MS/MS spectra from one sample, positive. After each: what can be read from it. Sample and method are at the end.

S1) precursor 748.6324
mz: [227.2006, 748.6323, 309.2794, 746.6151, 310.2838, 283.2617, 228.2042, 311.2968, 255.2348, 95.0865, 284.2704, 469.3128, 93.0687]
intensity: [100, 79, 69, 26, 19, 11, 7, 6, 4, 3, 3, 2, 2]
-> [M+NH4]+ of C42H82O9; a weak lead is CCCCCCCCCCCCCCCCCC(=O)OCCOCCOCCOCCOCCOCCOC(=O)CCCCCCCCCCC or something close to it. Elutes at 518 s.
Annotated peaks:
  227.2006 C14H27O2+
  283.2617 C18H35O2+
  309.2794 C20H37O2+
  748.6323 C42H86NO9+ (precursor)

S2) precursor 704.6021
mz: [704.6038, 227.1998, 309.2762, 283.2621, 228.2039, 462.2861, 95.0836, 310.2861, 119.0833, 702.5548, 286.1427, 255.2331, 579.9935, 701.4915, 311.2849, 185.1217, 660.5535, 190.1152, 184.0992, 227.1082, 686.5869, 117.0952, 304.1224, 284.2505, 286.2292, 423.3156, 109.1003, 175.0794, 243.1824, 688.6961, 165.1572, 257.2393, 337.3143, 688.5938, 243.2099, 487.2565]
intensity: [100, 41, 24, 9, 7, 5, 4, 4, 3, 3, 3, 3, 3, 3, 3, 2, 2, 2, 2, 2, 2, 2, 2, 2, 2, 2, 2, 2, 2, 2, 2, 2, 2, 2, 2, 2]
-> Ion formula probably C40H82NO8+. Elutes at 527 s.
Annotated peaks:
  109.1003 C8H13+
  227.1998 C14H27O2+
  243.2099 C18H27+
  283.2621 C18H35O2+
  309.2762 C20H37O2+
  686.5869 C40H80NO7+ loss of H2O
  704.6038 C40H82NO8+ (precursor)

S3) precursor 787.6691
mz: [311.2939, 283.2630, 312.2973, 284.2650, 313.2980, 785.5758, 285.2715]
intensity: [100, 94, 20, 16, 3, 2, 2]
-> [M+H]+ of C46H90O9; a weak lead is CCCCCCCCCCCCCCCCCC(=O)OCCOCCOCCOCCOCCOCCOC(=O)CCCCCCCCCCCCCCC or something close to it. Elutes at 485 s.
Structure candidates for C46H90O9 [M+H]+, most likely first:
  CCCCCCCCCCCCCCCCCC(=O)OCCOCCOCCOCCOCCOCCOC(=O)CCCCCCCCCCCCCCC (0.65)
  not listed (0.35)
Annotated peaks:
  283.2630 C18H35O2+
  311.2939 C20H39O2+

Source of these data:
Source: Homo sapiens
Instrument: maXis
Study design: Stool or swab samples from American Gut Project participants were compared by dietary plant diversity: people eating more than 30 types of plants per week versus fewer than 10. Untargeted LC-MS data were processed with MZmine for feature-based molecular networking.
This injection: method: maXis QTOF LC-MS
Title: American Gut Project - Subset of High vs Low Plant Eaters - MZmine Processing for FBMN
